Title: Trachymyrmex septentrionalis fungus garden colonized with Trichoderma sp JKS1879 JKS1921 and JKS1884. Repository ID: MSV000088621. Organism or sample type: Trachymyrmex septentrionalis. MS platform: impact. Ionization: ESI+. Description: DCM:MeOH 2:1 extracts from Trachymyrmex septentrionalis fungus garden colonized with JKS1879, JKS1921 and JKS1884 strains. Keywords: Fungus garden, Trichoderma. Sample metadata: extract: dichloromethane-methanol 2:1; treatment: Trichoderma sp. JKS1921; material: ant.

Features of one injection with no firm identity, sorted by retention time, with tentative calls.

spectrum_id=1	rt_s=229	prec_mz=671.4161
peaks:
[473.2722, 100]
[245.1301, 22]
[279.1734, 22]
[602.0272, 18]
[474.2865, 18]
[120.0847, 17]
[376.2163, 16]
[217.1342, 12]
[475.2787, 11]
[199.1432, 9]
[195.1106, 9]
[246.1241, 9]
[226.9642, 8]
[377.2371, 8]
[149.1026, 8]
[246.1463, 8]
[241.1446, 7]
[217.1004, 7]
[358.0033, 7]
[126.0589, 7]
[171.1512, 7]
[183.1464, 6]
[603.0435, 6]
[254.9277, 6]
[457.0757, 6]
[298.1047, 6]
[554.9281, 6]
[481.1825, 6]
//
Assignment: Ion formula probably C35H55N6O7+. This spectrum alone may not be enough to confirm it. Estimated probability 0.59.
Annotated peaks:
- m/z 171.1512 C9H19N2O+
- m/z 195.1106 C5H15N4O4+
- m/z 217.1342 C13H17N2O+
- m/z 245.1301 C14H17N2O2+
- m/z 246.1241 C13H16N3O2+
- m/z 246.1463 C10H20N3O4+
- m/z 279.1734 C15H23N2O3+
- m/z 298.1047 C12H16N3O6+
- m/z 473.2722 C20H37N6O7+ (loss of C15H18)
- m/z 474.2865 C27H40NO6+ (loss of C8H15N5O)

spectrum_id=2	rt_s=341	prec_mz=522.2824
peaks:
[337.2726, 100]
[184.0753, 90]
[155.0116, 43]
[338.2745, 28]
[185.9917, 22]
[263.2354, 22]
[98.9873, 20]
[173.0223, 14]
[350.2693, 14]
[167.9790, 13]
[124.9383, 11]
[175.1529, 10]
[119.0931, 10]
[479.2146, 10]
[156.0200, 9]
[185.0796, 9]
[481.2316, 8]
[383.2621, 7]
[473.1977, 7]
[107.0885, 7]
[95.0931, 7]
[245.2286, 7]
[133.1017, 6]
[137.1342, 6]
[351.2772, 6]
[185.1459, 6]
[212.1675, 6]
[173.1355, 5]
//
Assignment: Ion formula C24H45NO9P+; adduct and structure open. This scan alone may not settle the call.

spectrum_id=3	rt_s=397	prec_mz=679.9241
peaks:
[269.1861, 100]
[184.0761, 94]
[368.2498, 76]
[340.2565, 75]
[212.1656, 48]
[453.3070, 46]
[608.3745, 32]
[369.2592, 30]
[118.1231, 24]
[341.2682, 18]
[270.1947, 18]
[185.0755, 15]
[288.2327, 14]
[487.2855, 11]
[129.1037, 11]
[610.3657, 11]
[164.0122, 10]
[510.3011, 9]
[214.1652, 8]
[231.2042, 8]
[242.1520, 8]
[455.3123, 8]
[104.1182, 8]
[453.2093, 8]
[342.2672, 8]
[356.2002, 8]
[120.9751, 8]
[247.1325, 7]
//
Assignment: Fragments with one fitting formula: 129.1037 C6H13N2O+, 118.1231 C6H16NO+, 104.1182 C4H14N3+.

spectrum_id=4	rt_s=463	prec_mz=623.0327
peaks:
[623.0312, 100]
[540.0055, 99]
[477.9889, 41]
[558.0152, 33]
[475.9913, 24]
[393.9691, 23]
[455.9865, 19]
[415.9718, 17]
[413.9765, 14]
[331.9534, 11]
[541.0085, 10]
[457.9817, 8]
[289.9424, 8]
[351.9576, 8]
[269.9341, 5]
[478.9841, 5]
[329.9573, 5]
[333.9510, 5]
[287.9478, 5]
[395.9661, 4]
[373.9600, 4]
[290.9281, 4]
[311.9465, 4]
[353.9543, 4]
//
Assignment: Formula candidates: C21H19O22+ 0.17.

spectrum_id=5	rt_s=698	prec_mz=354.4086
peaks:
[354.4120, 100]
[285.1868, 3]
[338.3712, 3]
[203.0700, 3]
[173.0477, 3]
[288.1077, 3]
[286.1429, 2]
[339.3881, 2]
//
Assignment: Ion formula probably C24H52N+.
